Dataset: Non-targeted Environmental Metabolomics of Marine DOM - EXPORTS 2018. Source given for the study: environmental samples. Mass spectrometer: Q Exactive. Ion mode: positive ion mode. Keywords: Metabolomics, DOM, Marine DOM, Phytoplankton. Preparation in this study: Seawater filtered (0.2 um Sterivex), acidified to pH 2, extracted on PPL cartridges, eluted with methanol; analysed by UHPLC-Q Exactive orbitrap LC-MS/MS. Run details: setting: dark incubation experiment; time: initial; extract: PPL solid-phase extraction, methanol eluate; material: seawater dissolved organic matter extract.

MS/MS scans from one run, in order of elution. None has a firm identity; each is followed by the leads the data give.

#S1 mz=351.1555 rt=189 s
peaks = [(145.068, 31), (173.096, 39, "C12H13O+ loss of C5H10N2O5"), (185.096, 32, "C13H13O+ loss of C4H10N2O5"), (213.089, 39), (231.102, 32, "C14H15O3+ loss of C3H8N2O3"), (241.122, 36, "C16H17O2+ loss of CH6N2O4"), (259.094, 38), (273.120, 34), (287.096, 41), (287.134, 69), (289.155, 53, "C16H21N2O3+ loss of CH2O3"), (291.132, 35), (301.118, 60, "C16H17N2O4+ loss of CH6O2"), (305.112, 51), (305.147, 73), (315.131, 69), (319.129, 112, "C16H19N2O5+ loss of CH4O"), (333.105, 112), (333.144, 389, "C17H21N2O5+ loss of H2O"), (333.183, 34), (334.134, 52), (351.156, 1000, "precursor")]
ID: Tentative composition C17H23N2O6+.

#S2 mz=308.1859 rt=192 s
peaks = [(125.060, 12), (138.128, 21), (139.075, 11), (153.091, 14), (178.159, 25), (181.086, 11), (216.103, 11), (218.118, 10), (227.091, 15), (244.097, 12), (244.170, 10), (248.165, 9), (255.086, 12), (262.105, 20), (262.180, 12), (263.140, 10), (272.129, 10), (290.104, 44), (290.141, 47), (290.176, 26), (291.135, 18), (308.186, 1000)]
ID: Tentative composition C17H26NO4+. This scan alone may not settle the call.

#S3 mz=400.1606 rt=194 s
peaks = [(227.106, 220, "C15H15O2+ loss of C3H11NO7"), (231.103, 214), (255.102, 231, "C16H15O3+ loss of C2H11NO6"), (257.117, 228, "C16H17O3+ loss of C2H9NO6"), (259.097, 266, "C15H15O4+ loss of C3H11NO5"), (273.112, 361, "C16H17O4+ loss of C2H9NO5"), (283.096, 233, "C17H15O4+ loss of CH11NO5"), (287.093, 183), (291.123, 240, "C16H19O5+ loss of C2H7NO4"), (301.107, 464, "C17H17O5+ loss of CH9NO4"), (301.144, 183), (319.118, 710, "C17H19O6+ loss of CH7NO3"), (329.102, 378, "C18H17O6+ loss of H9NO3"), (329.140, 208), (337.092, 220, "C16H17O8+ loss of C2H9NO"), (337.129, 374, "C17H21O7+ loss of CH5NO2"), (347.113, 800, "C18H19O7+ loss of 2 H2O + NH3"), (347.150, 256), (365.086, 401), (365.124, 1000), (383.135, 655), (400.162, 514, "precursor")]
ID: Likely formula C18H22O9 ([M+NH4]+, ion C18H26NO9+).

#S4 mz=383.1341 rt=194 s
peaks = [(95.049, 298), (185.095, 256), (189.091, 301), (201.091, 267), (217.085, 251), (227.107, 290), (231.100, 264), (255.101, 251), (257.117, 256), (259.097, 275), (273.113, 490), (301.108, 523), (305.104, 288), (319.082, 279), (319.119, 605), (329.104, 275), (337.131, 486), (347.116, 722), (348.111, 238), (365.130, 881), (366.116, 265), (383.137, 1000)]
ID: Neutral losses: 3 H2O to 329.104, CH2O2 + H2O to 319.119. Fragments with one fitting formula: 95.049 C6H7O+. Formula: undetermined. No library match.

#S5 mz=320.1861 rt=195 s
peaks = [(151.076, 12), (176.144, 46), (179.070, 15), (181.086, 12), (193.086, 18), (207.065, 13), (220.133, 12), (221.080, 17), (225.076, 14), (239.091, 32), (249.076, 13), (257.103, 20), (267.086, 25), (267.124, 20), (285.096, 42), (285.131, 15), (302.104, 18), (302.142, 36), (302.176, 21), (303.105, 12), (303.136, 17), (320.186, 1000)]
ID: Tentative composition C18H26NO4+. This scan alone may not settle the call.

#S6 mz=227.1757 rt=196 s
peaks = [(83.086, 53, "C6H11+ loss of C6H12N2O2"), (93.070, 40, "C7H9+ loss of C5H14N2O2"), (97.065, 33), (100.112, 1000, "C6H14N+ loss of C6H9NO2"), (107.086, 51, "C8H11+ loss of C4H12N2O2"), (109.065, 53, "C7H9O+ loss of C5H14N2O"), (121.065, 56, "C8H9O+ loss of C4H14N2O"), (121.101, 45, "C9H13+ loss of C3H10N2O2"), (123.081, 72), (135.080, 70, "C9H11O+ loss of C3H12N2O"), (139.075, 46, "C8H11O2+ loss of C4H12N2"), (149.060, 62), (163.075, 93), (163.112, 31), (167.070, 76), (181.086, 107), (182.117, 31), (191.107, 38), (209.080, 84), (209.117, 32), (209.165, 307, "C12H21N2O+ loss of H2O"), (227.175, 656, "precursor")]
ID: Tentative composition C12H23N2O2+.

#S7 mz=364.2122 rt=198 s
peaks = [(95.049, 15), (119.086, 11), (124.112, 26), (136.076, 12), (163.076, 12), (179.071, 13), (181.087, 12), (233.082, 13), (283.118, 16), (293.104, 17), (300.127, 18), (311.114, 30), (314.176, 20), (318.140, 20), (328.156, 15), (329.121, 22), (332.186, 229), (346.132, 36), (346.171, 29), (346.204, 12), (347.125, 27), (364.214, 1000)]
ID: Neutral losses: CH4O to 332.186. Formula candidates: C20H30NO5+ (score 0.73, explains 32%). Top candidate: [M+H]+ of C20H29NO5. Under C20H30NO5+: fragments: 332.186 C19H26NO4+, 233.082 C13H13O4+, 181.087 C10H13O3+, 179.071 C10H11O3+, 163.076 C10H11O2+, 136.076 C8H10NO+, 124.112 C8H14N+, 119.086 C9H11+, 95.049 C6H7O+. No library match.

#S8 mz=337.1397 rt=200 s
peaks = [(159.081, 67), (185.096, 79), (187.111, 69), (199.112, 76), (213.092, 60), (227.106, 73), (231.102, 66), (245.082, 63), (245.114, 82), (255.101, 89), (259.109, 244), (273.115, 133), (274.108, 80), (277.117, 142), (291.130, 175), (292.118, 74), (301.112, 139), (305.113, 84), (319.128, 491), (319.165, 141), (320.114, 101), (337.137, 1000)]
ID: Neutral losses: NH3 to 320.114, CH4O to 305.113, CH3NO to 292.118. Formula: undetermined. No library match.
